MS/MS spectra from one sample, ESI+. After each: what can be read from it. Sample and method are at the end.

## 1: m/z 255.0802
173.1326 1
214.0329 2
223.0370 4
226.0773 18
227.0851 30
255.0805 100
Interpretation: Losses from the precursor: CO to 227.0851. Formula candidates: C19H11O+ 0.91. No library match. Elutes at 408 s.

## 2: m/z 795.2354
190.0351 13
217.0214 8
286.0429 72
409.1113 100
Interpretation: Tentatively COc1ccc(N=NC(C(C)=O)C(=O)Nc2ccccc2OC)c([N+](=O)[O-])c1 or a related isomer (C18H18N4O6, [2M+Na]+). This ion alone may not settle the call. (p = 0.52). Elutes at 415 s.
Assigned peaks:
- m/z 190.0351 C6H8NO6+

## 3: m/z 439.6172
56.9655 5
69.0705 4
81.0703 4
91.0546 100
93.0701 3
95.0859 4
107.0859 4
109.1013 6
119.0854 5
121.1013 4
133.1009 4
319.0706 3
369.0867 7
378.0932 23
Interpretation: By mass alone: 109.1013 C8H13+, 91.0546 C7H7+. Possible markers: 91.0546 (benzyl or tropylium). No confident formula. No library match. Elutes at 418 s.

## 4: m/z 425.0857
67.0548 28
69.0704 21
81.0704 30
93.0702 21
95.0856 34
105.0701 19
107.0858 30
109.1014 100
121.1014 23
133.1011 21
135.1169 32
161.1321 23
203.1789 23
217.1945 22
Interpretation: By mass alone: 161.1321 C12H17+, 135.1169 C10H15+, 133.1011 C10H13+, 121.1014 C9H13+, 109.1014 C8H13+, 107.0858 C8H11+, 105.0701 C8H9+, 95.0856 C7H11+, 93.0702 C7H9+, 81.0704 C6H9+, 69.0704 C5H9+, 67.0548 C5H7+. Formula candidates: C22H22BrN2O2+ 0.33; C20H23Cl2N2O2S+ 0.16. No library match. Elutes at 418 s.

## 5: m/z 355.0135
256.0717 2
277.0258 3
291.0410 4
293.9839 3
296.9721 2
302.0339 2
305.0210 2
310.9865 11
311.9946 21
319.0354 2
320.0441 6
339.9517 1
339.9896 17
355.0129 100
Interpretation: Tentatively 2,5-Dichlorolichexanthone, COc1cc2oc3c(Cl)c(OC)cc(C)c3c(=O)c2c(O)c1Cl or a related isomer (C16H12Cl2O5, [M+H]+). Class: Benzopyrans. (p = 0.68). Elutes at 433 s.
Assigned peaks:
- m/z 277.0258 C14H10ClO4+ (C2H3ClO lost)
- m/z 293.9839 C14H8Cl2O3+•
- m/z 296.9721 C13H7Cl2O4+ (C3H6O lost)
- m/z 305.0210 C15H10ClO5+ (CH3Cl lost)
- m/z 310.9865 C14H9Cl2O4+ (C2H4O lost)
- m/z 311.9946 C14H10Cl2O4+•
- m/z 320.0441 C16H13ClO5+•
- m/z 339.9896 C15H10Cl2O5+•
- m/z 355.0129 precursor
Ranked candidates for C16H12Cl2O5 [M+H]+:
- 2,5-dichloro-8-hydroxy-3,6-dimethoxy-1-methylxanthen-9-one, COc1cc2oc3c(Cl)c(OC)cc(O)c3c(=O)c2c(C)c1Cl (15%)
- COc1cc(C)c2c(=O)c3c(O)cc(OC)c(Cl)c3oc2c1Cl (4%)
- 2,5-Dichlorolichexanthone, COc1cc2oc3c(Cl)c(OC)cc(C)c3c(=O)c2c(O)c1Cl (4%)
- none of these (77%)

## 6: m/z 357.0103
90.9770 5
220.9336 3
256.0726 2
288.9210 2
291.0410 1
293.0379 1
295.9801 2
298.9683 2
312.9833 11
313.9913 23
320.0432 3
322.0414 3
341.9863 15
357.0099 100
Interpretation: Tentative composition C16H13Cl2O5+. What was isolated is the M+2 isotope of that ion. Elutes at 434 s.

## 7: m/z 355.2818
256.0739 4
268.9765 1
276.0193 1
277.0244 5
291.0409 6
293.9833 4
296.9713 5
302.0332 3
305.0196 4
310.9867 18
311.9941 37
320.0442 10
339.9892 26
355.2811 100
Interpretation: Tentative composition C19H40NaO4+. This ion alone may not settle the call. Elutes at 435 s.

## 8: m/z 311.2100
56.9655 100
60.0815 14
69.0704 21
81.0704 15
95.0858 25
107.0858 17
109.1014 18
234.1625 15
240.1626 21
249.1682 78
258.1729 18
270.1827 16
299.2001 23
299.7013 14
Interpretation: By mass alone: 109.1014 C8H13+, 107.0858 C8H11+, 95.0858 C7H11+, 81.0704 C6H9+, 69.0704 C5H9+, 60.0815 C3H10N+. No confident formula. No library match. Elutes at 441 s.

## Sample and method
Acquired on: Q Exactive Plus
Run details: setting: city: Saint Petersburg; method: C18 reverse phase, positive mode, Q Exactive Plus; material: backyard soil; extract: methanol/dichloromethane/ethyl acetate/acetonitrile 1:1:1:1; state: FL
Dataset: Universtiy of Oklahoma USA soils 2019
